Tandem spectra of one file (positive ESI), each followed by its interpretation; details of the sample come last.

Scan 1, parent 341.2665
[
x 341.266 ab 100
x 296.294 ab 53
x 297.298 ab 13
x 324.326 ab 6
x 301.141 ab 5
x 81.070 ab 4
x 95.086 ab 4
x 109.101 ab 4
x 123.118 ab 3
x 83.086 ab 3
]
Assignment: Composition C18H38NaO4+; not identified further. This ion alone may not settle the call. Observed at 6.7 min.

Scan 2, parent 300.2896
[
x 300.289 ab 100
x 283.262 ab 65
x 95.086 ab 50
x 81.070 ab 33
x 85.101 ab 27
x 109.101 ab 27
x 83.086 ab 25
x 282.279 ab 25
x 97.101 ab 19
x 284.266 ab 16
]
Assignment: [M+H]+ of C18H37NO2; probably Palmitoylethanolamide, CCCCCCCCCCCCCCCC(=O)NCCO or a near isomer. Likely class: Organonitrogen compounds. (p = 0.72). Observed at 6.8 min.
Peak assignments: 300.289 = precursor | 283.262 = C18H35O2+ | 282.279 = C18H36NO+ | 109.101 = C8H13+ | 97.101 = C7H13+ | 95.086 = C7H11+ | 85.101 = C6H13+ | 83.086 = C6H11+ | 81.070 = C6H9+
Structure candidates for C18H37NO2 [M+H]+, most likely first: 0.72 Palmitoylethanolamide, CCCCCCCCCCCCCCCC(=O)NCCO | 0.04 2-aminoethyl hexadecanoate, CCCCCCCCCCCCCCCC(=O)OCCN | 0.24 none of these

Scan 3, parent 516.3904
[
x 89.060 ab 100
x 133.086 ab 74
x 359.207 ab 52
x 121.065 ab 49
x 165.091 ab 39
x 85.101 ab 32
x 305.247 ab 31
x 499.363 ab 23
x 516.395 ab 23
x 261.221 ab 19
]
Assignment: Tentatively CCCCCCCCCCc1ccc(OCCOCCOCCOCCOCCOCCO)cc1 or a related isomer (C28H50O7, [M+NH4]+). (p = 0.52). Observed at 6.8 min.
Peak assignments: 516.395 = precursor | 499.363 = C28H51O7+ | 359.207 = C18H31O7+ | 261.221 = C18H29O+ | 165.091 = C10H13O2+ | 121.065 = C8H9O+ | 85.101 = C6H13+
Structure candidates for C28H50O7 [M+NH4]+, most likely first: 0.30 CCCCCCCCCCc1ccc(OCCOCCOCCOCCOCCOCCO)cc1 | 0.03 CCCCCCCC(C)(C)c1ccc(OCCOCCOCCOCCOCCOCCO)cc1 (in silico) | 0.67 none of these

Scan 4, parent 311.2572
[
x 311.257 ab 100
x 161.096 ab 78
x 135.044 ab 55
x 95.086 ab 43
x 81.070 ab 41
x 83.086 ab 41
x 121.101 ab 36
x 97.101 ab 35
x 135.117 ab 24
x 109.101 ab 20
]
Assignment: Likely the lipid MG 16:1 (C19H36O4, [M+H-H2O]+). (p = 0.80). Observed at 6.8 min.
Peak assignments: 311.257 = precursor | 161.096 = C11H13O+ | 109.101 = C8H13+ | 97.101 = C7H13+ | 95.086 = C7H11+ | 83.086 = C6H11+ | 81.070 = C6H9+

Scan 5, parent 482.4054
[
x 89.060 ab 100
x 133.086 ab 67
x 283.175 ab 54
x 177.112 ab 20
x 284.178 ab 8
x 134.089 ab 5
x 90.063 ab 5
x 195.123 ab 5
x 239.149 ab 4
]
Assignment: C25H56NO7+; most likely C25H52O7 as [M+NH4]+. No structure assigned. Likely class: Organooxygen compounds. (p = 0.88). Observed at 6.9 min.
Peak assignments: 283.175 = C12H27O7+ | 195.123 = C8H19O5+
Structure candidates for C25H52O7 [M+NH4]+, most likely first: 0.27 CCCCCCCCCCCCCOCCOCCOCCOCCOCCOCCO | 0.08 CCCCCCCCCCCC(C)OCCOCCOCCOCCOCCOCCO (in silico) | 0.65 none of these

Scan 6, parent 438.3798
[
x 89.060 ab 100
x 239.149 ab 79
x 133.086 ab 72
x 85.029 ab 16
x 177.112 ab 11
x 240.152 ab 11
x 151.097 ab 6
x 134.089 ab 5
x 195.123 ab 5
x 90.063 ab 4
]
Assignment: C23H52NO6+; most likely C23H48O6 as [M+NH4]+. No structure assigned. Likely class: Organooxygen compounds. (p = 0.90). Observed at 6.9 min.
Peak assignments: 239.149 = C10H23O6+ | 195.123 = C8H19O5+ | 151.097 = C6H15O4+ | 85.029 = C4H5O2+
Structure candidates for C23H48O6 [M+NH4]+, most likely first: 0.13 2-[2-[2-[2-(2-tridecoxyethoxy)ethoxy]ethoxy]ethoxy]ethanol, CCCCCCCCCCCCCOCCOCCOCCOCCOCCO | 0.08 CCCCCCCCCCCC(C)OCCOCCOCCOCCOCCO (in silico) | 0.03 CCCCCCCC(CCCCC)OCCOCCOCCOCCOCCO | 0.76 none of these

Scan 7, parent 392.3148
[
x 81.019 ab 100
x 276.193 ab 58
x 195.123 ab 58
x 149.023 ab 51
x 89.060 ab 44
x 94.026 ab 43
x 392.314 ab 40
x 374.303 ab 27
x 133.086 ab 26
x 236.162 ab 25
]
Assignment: C22H43NNaO3+; most likely C22H43NO3 as [M+Na]+. No structure assigned. (p = 0.75). Observed at 6.9 min.
Peak assignments: 392.314 = precursor | 374.303 = C22H41NNaO2+ | 276.193 = C15H27NNaO2+ | 236.162 = C12H23NNaO2+ | 94.026 = C3H5NNaO+

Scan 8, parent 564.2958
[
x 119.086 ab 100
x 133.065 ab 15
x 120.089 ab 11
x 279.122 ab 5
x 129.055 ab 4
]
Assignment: Ion formula probably C33H42NO7+. (p = 0.60). Observed at 6.9 min.
Peak assignments: 279.122 = C15H19O5+ | 133.065 = C9H9O+ | 129.055 = C6H9O3+ | 119.086 = C9H11+

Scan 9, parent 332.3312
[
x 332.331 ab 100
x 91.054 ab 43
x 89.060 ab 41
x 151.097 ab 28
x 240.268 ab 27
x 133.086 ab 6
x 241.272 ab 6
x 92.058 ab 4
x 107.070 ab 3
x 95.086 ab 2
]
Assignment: Benzyl-dimethyl-tetradecylammonium, CCCCCCCCCCCCCC[N+](C)(C)Cc1ccccc1 or a close isomer (C23H42N, [M]+). Observed at 7.0 min.

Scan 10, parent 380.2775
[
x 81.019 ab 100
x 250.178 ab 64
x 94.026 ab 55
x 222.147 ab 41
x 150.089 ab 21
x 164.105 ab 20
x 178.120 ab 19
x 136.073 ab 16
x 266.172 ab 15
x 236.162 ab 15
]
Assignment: Ion formula probably C20H39NNaO4+. This scan alone may not settle the call. (p = 0.61). Observed at 7.1 min.
Peak assignments: 266.172 = C13H25NNaO3+ | 250.178 = C13H25NNaO2+ | 236.162 = C12H23NNaO2+ | 222.147 = C11H21NNaO2+ | 178.120 = C9H17NNaO+ | 164.105 = C8H15NNaO+ | 150.089 = C7H13NNaO+ | 136.073 = C6H11NNaO+ | 94.026 = C3H5NNaO+ | 81.019 = CH5O4+

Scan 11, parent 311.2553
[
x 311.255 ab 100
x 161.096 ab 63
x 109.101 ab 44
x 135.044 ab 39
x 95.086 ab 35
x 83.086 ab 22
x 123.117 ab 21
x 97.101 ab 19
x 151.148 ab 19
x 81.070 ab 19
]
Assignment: C17H36NaO3+; most likely C17H36O3 as [M+Na]+. No structure assigned. This ion alone may not settle the call. (p = 0.74). Observed at 7.1 min.
Peak assignments: 311.255 = precursor | 151.148 = C11H19+ | 109.101 = C8H13+ | 97.101 = C7H13+ | 95.086 = C7H11+ | 83.086 = C6H11+ | 81.070 = C6H9+

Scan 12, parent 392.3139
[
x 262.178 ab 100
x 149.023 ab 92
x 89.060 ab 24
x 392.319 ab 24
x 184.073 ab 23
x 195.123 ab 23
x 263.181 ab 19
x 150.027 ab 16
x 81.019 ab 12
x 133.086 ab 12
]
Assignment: Ion formula probably C22H43NNaO3+. (p = 0.51). Observed at 7.1 min.
Peak assignments: 262.178 = C14H25NNaO2+

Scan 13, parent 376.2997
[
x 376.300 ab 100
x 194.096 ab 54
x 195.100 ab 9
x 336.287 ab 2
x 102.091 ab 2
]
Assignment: Ranked ion formulas (unconfirmed): C27H38N+, score 0.44. Observed at 7.1 min.

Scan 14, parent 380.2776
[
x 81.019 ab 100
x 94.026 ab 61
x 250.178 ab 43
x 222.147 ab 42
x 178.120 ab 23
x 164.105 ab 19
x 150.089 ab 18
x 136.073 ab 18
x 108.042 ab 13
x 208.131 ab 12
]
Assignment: C20H39NNaO4+; most likely C20H39NO4 as [M+Na]+. No structure assigned. (p = 0.77). Observed at 7.2 min.
Peak assignments: 250.178 = C13H25NNaO2+ | 222.147 = C11H21NNaO2+ | 208.131 = C10H19NNaO2+ | 178.120 = C9H17NNaO+ | 164.105 = C8H15NNaO+ | 150.089 = C7H13NNaO+ | 136.073 = C6H11NNaO+ | 108.042 = C4H7NNaO+ | 94.026 = C3H5NNaO+ | 81.019 = CH5O4+

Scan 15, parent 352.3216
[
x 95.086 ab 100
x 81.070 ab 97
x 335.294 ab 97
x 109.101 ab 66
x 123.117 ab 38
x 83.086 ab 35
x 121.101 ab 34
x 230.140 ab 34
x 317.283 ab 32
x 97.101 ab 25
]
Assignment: A weak lead: FA 22:3, C22H38O2, [M+NH4]+. (p = 0.54). Observed at 7.2 min.
Peak assignments: 335.294 = C22H39O2+ | 317.283 = C22H37O+ | 109.101 = C8H13+ | 97.101 = C7H13+ | 95.086 = C7H11+ | 83.086 = C6H11+ | 81.070 = C6H9+

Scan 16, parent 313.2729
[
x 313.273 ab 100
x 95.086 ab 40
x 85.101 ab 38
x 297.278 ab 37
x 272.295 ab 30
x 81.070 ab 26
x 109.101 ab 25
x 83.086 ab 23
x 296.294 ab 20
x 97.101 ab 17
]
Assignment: C19H37O3+; most likely C19H36O3 as [M+H]+. No structure assigned. (p = 0.80). Observed at 7.2 min.
Peak assignments: 313.273 = precursor | 109.101 = C8H13+ | 97.101 = C7H13+ | 95.086 = C7H11+ | 85.101 = C6H13+ | 83.086 = C6H11+ | 81.070 = C6H9+

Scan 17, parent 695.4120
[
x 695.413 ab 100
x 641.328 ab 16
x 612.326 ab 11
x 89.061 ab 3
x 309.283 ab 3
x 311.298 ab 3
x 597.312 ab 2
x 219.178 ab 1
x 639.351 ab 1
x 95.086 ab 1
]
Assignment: Ion formula probably C39H60NaO9+. This scan alone may not settle the call. Observed at 7.2 min.

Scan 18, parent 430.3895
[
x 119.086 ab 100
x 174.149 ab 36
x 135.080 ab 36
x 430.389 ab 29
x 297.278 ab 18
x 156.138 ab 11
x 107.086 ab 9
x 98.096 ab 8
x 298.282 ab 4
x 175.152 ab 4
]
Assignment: C25H52NO4+; most likely C25H51NO4 as [M+H]+. No structure assigned. (p = 0.70). Observed at 7.2 min.
Peak assignments: 430.389 = precursor | 297.278 = C19H37O2+ | 174.149 = C9H20NO2+ | 156.138 = C9H18NO+ | 135.080 = C9H11O+ | 119.086 = C9H11+ | 107.086 = C8H11+ | 98.096 = C6H12N+
Structure candidates for C25H51NO4 [M+H]+, most likely first: 0.17 CCCCCCCCCCCCCCCC(=O)OC(C)CN(CC(C)O)CC(C)O (in silico) | 0.83 none of these

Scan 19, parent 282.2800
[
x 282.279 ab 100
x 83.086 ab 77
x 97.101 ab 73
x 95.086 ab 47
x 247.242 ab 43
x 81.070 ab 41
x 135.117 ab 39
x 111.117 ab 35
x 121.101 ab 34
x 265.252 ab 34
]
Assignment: A weak lead: FA 18:1 amide, C18H35NO, [M+H]+. (p = 0.52). Observed at 7.3 min.
Peak assignments: 282.279 = precursor | 265.252 = C18H33O+ | 247.242 = C18H31+ | 111.117 = C8H15+ | 97.101 = C7H13+ | 95.086 = C7H11+ | 83.086 = C6H11+ | 81.070 = C6H9+

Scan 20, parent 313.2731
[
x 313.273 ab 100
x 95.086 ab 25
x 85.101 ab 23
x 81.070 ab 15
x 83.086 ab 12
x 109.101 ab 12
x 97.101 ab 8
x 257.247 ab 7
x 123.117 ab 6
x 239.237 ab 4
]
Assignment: Likely the lipid MG 16:0 (C19H38O4, [M+H-H2O]+). (p = 0.77). Observed at 7.3 min.
Peak assignments: 313.273 = precursor | 257.247 = C16H33O2+ | 239.237 = C16H31O+ | 109.101 = C8H13+ | 97.101 = C7H13+ | 95.086 = C7H11+ | 85.101 = C6H13+ | 83.086 = C6H11+ | 81.070 = C6H9+

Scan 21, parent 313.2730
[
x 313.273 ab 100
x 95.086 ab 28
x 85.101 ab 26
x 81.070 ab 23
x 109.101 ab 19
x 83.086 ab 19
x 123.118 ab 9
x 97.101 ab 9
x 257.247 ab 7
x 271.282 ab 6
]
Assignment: A weak lead: MG 16:0, C19H38O4, [M+H-H2O]+. (p = 0.52). Observed at 7.4 min.
Peak assignments: 313.273 = precursor | 257.247 = C16H33O2+ | 109.101 = C8H13+ | 97.101 = C7H13+ | 95.086 = C7H11+ | 85.101 = C6H13+ | 83.086 = C6H11+ | 81.070 = C6H9+

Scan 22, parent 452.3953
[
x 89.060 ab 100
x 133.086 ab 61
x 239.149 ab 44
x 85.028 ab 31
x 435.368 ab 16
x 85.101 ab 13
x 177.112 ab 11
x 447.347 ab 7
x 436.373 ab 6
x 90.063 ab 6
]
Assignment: Tentatively CCCCCCCCCCCCCCOCCOCCOCCOCCOCCO or a related isomer (C24H50O6, [M+NH4]+). Likely class: Organooxygen compounds. (p = 0.52). Observed at 7.4 min.
Peak assignments: 435.368 = C24H51O6+ | 239.149 = C10H23O6+ | 85.101 = C6H13+ | 85.028 = C4H5O2+
Structure candidates for C24H50O6 [M+NH4]+, most likely first: 0.50 CCCCCCCCCCCCCCOCCOCCOCCOCCOCCO | 0.50 none of these

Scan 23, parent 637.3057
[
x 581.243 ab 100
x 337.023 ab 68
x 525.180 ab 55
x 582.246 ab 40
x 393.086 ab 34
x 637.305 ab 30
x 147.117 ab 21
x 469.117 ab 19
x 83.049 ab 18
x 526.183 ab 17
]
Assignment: Ion formula probably C33H51O8P2+. (p = 0.58). Observed at 7.5 min.
Peak assignments: 637.305 = precursor | 581.243 = C29H43O8P2+ | 525.180 = C25H35O8P2+ | 469.117 = C21H27O8P2+ | 393.086 = C15H23O8P2+ | 337.023 = C11H15O8P2+ | 147.117 = C11H15+ | 83.049 = C5H7O+
Structure candidates for C33H50O8P2 [M+H]+, most likely first: 0.47 CC(C)(C)c1ccc(OP2(=O)OCC3(CO2)COP(=O)(Oc2ccc(C(C)(C)C)cc2C(C)(C)C)OC3)c(C(C)(C)C)c1 | 0.53 none of these

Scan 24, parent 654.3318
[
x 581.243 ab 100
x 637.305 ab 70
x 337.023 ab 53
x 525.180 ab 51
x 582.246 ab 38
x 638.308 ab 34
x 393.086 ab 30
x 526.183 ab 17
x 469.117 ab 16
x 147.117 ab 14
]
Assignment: Tentatively CC(C)(C)c1ccc(OP2(=O)OCC3(CO2)COP(=O)(Oc2ccc(C(C)(C)C)cc2C(C)(C)C)OC3)c(C(C)(C)C)c1 (C33H50O8P2, [M+NH4]+). (p = 0.63). Observed at 7.5 min.
Peak assignments: 637.305 = C33H51O8P2+ | 581.243 = C29H43O8P2+ | 525.180 = C25H35O8P2+ | 469.117 = C21H27O8P2+ | 393.086 = C15H23O8P2+ | 337.023 = C11H15O8P2+ | 147.117 = C11H15+
Structure candidates for C33H50O8P2 [M+NH4]+, most likely first: 0.63 CC(C)(C)c1ccc(OP2(=O)OCC3(CO2)COP(=O)(Oc2ccc(C(C)(C)C)cc2C(C)(C)C)OC3)c(C(C)(C)C)c1 | 0.37 none of these

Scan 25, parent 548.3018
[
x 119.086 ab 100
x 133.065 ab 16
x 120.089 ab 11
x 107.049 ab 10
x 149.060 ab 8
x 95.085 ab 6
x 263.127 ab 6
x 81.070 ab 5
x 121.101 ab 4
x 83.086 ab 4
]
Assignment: Ranked ion formulas (unconfirmed): C33H42NO6+, score 0.61. Under C33H42NO6+: peaks explained: 263.127 C15H19O4+, 149.060 C9H9O2+, 133.065 C9H9O+, 119.086 C9H11+, 107.049 C7H7O+, 95.085 C7H11+, 81.070 C6H9+. Observed at 7.5 min.

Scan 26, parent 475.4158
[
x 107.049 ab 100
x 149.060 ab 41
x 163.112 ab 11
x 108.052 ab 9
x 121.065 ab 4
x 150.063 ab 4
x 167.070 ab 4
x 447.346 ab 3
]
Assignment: [M+H]+ of C31H54O3; probably octadecyl 3-(3-tert-butyl-4-hydroxyphenyl)propanoate, CCCCCCCCCCCCCCCCCCOC(=O)CCc1ccc(O)c(C(C)(C)C)c1 or a near isomer. Likely class: Fatty Acyls. (p = 0.70). Observed at 7.5 min.
Peak assignments: 163.112 = C11H15O+ | 149.060 = C9H9O2+ | 121.065 = C8H9O+ | 107.049 = C7H7O+
Structure candidates for C31H54O3 [M+H]+, most likely first: 0.70 octadecyl 3-(3-tert-butyl-4-hydroxyphenyl)propanoate, CCCCCCCCCCCCCCCCCCOC(=O)CCc1ccc(O)c(C(C)(C)C)c1 | 0.04 tetradecyl 3-(3,5-ditert-butyl-4-hydroxyphenyl)propanoate, CCCCCCCCCCCCCCOC(=O)CCc1cc(C(C)(C)C)c(O)c(C(C)(C)C)c1 | 0.26 none of these

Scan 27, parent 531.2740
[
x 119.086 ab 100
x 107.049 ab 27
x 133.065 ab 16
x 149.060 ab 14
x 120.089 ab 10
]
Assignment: Small ions: 119.086 C9H11+. Ranked ion formulas (unconfirmed): C25H43N2O8S+, score 0.14. Observed at 7.5 min.

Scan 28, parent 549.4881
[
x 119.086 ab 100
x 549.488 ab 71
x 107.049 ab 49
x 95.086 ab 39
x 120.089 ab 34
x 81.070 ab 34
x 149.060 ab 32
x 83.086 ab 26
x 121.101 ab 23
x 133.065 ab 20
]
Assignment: Ion formula probably C35H65O4+. Observed at 7.6 min.
Peak assignments: 549.488 = precursor | 149.060 = C9H9O2+ | 133.065 = C9H9O+ | 119.086 = C9H11+ | 107.049 = C7H7O+ | 95.086 = C7H11+ | 83.086 = C6H11+ | 81.070 = C6H9+

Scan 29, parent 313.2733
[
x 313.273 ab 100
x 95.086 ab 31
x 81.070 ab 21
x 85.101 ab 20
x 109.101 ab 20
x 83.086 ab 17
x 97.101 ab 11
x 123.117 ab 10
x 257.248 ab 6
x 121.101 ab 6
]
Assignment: Likely the lipid MG 16:0 (C19H38O4, [M+H-H2O]+). (p = 0.79). Observed at 7.6 min.
Peak assignments: 313.273 = precursor | 257.248 = C16H33O2+ | 109.101 = C8H13+ | 97.101 = C7H13+ | 95.086 = C7H11+ | 85.101 = C6H13+ | 83.086 = C6H11+ | 81.070 = C6H9+

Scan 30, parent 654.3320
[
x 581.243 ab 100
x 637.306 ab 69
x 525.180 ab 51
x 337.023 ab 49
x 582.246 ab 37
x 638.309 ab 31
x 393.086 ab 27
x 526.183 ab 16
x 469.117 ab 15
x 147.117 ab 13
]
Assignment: Tentatively CC(C)(C)c1ccc(OP2(=O)OCC3(CO2)COP(=O)(Oc2ccc(C(C)(C)C)cc2C(C)(C)C)OC3)c(C(C)(C)C)c1 (C33H50O8P2, [M+NH4]+). (p = 0.64). Observed at 7.6 min.
Peak assignments: 637.306 = C33H51O8P2+ | 581.243 = C29H43O8P2+ | 525.180 = C25H35O8P2+ | 469.117 = C21H27O8P2+ | 393.086 = C15H23O8P2+ | 337.023 = C11H15O8P2+ | 147.117 = C11H15+
Structure candidates for C33H50O8P2 [M+NH4]+, most likely first: 0.64 CC(C)(C)c1ccc(OP2(=O)OCC3(CO2)COP(=O)(Oc2ccc(C(C)(C)C)cc2C(C)(C)C)OC3)c(C(C)(C)C)c1 | 0.36 none of these

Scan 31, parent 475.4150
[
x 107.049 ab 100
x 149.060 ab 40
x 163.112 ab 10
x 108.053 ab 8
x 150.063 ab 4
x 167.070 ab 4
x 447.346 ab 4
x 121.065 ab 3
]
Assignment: [M+H]+ of C31H54O3; probably octadecyl 3-(3-tert-butyl-4-hydroxyphenyl)propanoate, CCCCCCCCCCCCCCCCCCOC(=O)CCc1ccc(O)c(C(C)(C)C)c1 or a near isomer. Likely class: Fatty Acyls. (p = 0.70). Observed at 7.6 min.
Peak assignments: 167.070 = C9H11O3+ | 163.112 = C11H15O+ | 149.060 = C9H9O2+ | 107.049 = C7H7O+
Structure candidates for C31H54O3 [M+H]+, most likely first: 0.70 octadecyl 3-(3-tert-butyl-4-hydroxyphenyl)propanoate, CCCCCCCCCCCCCCCCCCOC(=O)CCc1ccc(O)c(C(C)(C)C)c1 | 0.04 tetradecyl 3-(3,5-ditert-butyl-4-hydroxyphenyl)propanoate, CCCCCCCCCCCCCCOC(=O)CCc1cc(C(C)(C)C)c(O)c(C(C)(C)C)c1 | 0.26 none of these

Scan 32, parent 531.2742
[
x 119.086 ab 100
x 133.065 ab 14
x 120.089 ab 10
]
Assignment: Small ions: 119.086 C9H11+. Ranked ion formulas (unconfirmed): C25H43N2O8S+, score 0.15. Observed at 7.6 min.

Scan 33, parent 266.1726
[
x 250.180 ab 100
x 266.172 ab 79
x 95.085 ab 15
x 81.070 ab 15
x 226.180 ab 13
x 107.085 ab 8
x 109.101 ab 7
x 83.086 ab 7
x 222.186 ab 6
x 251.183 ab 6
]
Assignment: Ion formula probably C13H25NNaO3+. Observed at 7.6 min.

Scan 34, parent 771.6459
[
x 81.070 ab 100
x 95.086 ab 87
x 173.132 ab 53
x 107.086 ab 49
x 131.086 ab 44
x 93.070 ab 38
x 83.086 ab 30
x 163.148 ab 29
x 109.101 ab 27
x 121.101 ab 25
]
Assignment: Ion formula probably C47H88NaO6+. Observed at 7.6 min.
Peak assignments: 173.132 = C13H17+ | 163.148 = C12H19+ | 131.086 = C10H11+ | 109.101 = C8H13+ | 107.086 = C8H11+ | 95.086 = C7H11+ | 93.070 = C7H9+ | 83.086 = C6H11+ | 81.070 = C6H9+

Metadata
Organisms in the study include: Homo sapiens, Propionibacterium acnes
Mass spectrometer: Q Exactive
Preparation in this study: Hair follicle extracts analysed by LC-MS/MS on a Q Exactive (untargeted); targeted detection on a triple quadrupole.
Sample metadata: material: hair follicle extract
Dataset: hair follicles propimycin detection
Keywords: skin, hair follicles, antibiotics, propimycin, cyclic peptide
